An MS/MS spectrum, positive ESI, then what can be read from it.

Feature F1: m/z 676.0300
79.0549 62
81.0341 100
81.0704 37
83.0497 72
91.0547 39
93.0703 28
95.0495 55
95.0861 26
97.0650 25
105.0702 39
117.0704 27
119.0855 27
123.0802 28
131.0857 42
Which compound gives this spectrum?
Fragments with one fitting formula: 131.0857 C10H11+, 119.0855 C9H11+, 117.0704 C9H9+, 105.0702 C8H9+, 97.0650 C6H9O+, 95.0861 C7H11+, 95.0495 C6H7O+, 93.0703 C7H9+, 91.0547 C7H7+, 83.0497 C5H7O+, 81.0704 C6H9+, 81.0341 C5H5O+, 79.0549 C6H7+. Commonly read as 91.0547 (benzyl or tropylium), though other structures fit. No confident formula. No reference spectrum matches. Eluted at 3.9 min.

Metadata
Species: Homo sapiens
Acquired on: Q Exactive
Method: Q Exactive
Material: feces
Dataset: AMG SeedGrant
Accession: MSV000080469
